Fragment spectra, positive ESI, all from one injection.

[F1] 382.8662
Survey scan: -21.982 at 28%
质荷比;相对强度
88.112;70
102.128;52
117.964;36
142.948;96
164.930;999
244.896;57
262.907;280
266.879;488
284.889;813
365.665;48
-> Reads as inorganic or metal-containing ion. Estimated probability 0.80. Eluted at 2.8 min. Collision energy 22.5.

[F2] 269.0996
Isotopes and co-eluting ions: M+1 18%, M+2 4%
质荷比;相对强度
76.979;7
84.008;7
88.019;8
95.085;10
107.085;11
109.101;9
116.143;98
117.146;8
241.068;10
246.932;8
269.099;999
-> Neutral losses: C2H4 to 241.068. Low-mass fragments fit 109.101 C8H13+, 107.085 C8H11+, 95.085 C7H11+, 84.008 C3H2NO2+. Eluted at 2.8 min. Collision energy 22.5.

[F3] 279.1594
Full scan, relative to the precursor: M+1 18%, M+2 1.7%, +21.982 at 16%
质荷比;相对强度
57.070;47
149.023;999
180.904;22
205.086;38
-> [M+H]+ of C16H22O4; a weak lead is Dibutyl phthalate, CCCCOC(=O)c1ccccc1C(=O)OCCCC or something close to it. Class: Benzene and substituted derivatives. Estimated probability 0.57. Eluted at 2.6 min. Collision energy 22.5.
Structure candidates for C16H22O4 [M+H]+, most likely first: Dibutyl phthalate, CCCCOC(=O)c1ccccc1C(=O)OCCCC 0.38 | Butyl isobutyl phthalate, CCCCOC(=O)c1ccccc1C(=O)OCC(C)C 0.09 | Octyl hydrogen phthalate, CCCCCCCCOC(=O)c1ccccc1C(=O)O 0.06 | Diisobutyl phthalate, CC(C)COC(=O)c1ccccc1C(=O)OCC(C)C 0.03 | none of these 0.44
Fragment ions: 57.070 C4H9+ | 149.023 C8H5O3+

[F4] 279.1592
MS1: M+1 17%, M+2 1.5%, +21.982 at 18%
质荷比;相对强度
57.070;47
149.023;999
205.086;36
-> [M+H]+ of C16H22O4; a weak lead is Dibutyl phthalate, CCCCOC(=O)c1ccccc1C(=O)OCCCC or something close to it. Class: Benzene and substituted derivatives. Estimated probability 0.57. Eluted at 2.8 min. Collision energy 22.5.
Structure candidates for C16H22O4 [M+H]+, most likely first: Dibutyl phthalate, CCCCOC(=O)c1ccccc1C(=O)OCCCC 0.38 | Butyl isobutyl phthalate, CCCCOC(=O)c1ccccc1C(=O)OCC(C)C 0.08 | Octyl hydrogen phthalate, CCCCCCCCOC(=O)c1ccccc1C(=O)O 0.05 | none of these 0.49
Fragment ions: 57.070 C4H9+ | 149.023 C8H5O3+

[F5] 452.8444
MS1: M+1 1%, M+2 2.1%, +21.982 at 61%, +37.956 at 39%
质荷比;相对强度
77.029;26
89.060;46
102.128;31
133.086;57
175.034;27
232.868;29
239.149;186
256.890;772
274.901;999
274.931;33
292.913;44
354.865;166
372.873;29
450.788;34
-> Reads as inorganic or metal-containing ion. Estimated probability 0.80. Eluted at 2.8 min. Collision energy 22.5.

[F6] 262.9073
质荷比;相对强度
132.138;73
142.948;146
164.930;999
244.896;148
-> Reads as inorganic or metal-containing ion. Estimated probability 0.80. Eluted at 2.7 min. Collision energy 22.5.

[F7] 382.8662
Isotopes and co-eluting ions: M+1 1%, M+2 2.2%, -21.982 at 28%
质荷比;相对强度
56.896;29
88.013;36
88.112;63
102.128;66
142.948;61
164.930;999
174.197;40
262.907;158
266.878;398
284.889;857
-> Reads as inorganic or metal-containing ion. Estimated probability 0.80. Eluted at 2.9 min. Collision energy 22.5.

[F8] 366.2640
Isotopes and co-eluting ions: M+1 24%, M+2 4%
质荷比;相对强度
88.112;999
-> Ion formula probably C21H36NO4+. Estimated probability 0.71. Eluted at 2.8 min. Collision energy 22.5.
Structure candidates for C21H32O4 [M+NH4]+, most likely first: CC(=O)C1(O)CCC2C3CCC4CC(O)CCC4(C)C3C(=O)CC21C 0.13 | none of these 0.87
Fragment ions: 88.112 C5H14N+

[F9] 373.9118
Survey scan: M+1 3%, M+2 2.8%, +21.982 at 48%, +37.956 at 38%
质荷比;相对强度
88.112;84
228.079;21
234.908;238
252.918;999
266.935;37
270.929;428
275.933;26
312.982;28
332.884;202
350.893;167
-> Reads as inorganic or metal-containing ion. Estimated probability 0.80. Eluted at 2.7 min. Collision energy 22.5.

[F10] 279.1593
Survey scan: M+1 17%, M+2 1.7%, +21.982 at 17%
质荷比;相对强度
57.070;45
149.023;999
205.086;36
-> [M+H]+ of C16H22O4; a weak lead is Dibutyl phthalate, CCCCOC(=O)c1ccccc1C(=O)OCCCC or something close to it. Class: Benzene and substituted derivatives. Estimated probability 0.57. Eluted at 2.9 min. Collision energy 22.5.
Structure candidates for C16H22O4 [M+H]+, most likely first: Dibutyl phthalate, CCCCOC(=O)c1ccccc1C(=O)OCCCC 0.38 | Butyl isobutyl phthalate, CCCCOC(=O)c1ccccc1C(=O)OCC(C)C 0.08 | Octyl hydrogen phthalate, CCCCCCCCOC(=O)c1ccccc1C(=O)O 0.05 | none of these 0.49
Fragment ions: 57.070 C4H9+ | 149.023 C8H5O3+

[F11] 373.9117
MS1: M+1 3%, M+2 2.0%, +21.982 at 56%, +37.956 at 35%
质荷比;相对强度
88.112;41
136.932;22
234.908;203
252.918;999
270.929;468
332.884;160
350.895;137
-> Reads as inorganic or metal-containing ion. Estimated probability 0.80. Eluted at 2.9 min. Collision energy 22.5.

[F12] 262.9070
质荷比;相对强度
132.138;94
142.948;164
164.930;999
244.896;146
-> Reads as inorganic or metal-containing ion. Estimated probability 0.80. Eluted at 2.8 min. Collision energy 22.5.

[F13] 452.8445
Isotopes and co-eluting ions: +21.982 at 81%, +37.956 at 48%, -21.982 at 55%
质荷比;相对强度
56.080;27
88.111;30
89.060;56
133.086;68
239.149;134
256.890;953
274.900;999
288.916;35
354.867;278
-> Reads as inorganic or metal-containing ion. Estimated probability 0.80. Eluted at 2.6 min. Collision energy 22.5.

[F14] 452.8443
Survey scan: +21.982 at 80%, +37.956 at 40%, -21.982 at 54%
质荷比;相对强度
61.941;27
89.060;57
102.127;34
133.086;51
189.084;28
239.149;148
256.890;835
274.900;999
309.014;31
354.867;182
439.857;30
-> Reads as inorganic or metal-containing ion. Estimated probability 0.80. Eluted at 2.9 min. Collision energy 22.5.

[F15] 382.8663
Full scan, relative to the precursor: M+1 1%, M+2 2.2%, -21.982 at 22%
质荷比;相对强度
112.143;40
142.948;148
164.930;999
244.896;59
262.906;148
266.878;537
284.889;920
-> Reads as inorganic or metal-containing ion. Estimated probability 0.80. Eluted at 2.6 min. Collision energy 22.5.

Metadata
Source: Homo sapiens
MS platform: Thermo Q Exactive Orbitrap
Study design: Monophasic lipid extraction was characterised in HepG2 cancer cells. Cells were treated with a desaturase inhibitor for 24 h and compared with untreated controls to see changes in lipid families.
Material: HepG2 cells
Time: 24 h
Method: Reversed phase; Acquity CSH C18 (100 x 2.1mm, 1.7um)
Strain: HepG2
Treatment: desaturase inhibitor
Study: Monophasic lipidomics extraction in cancer cell line
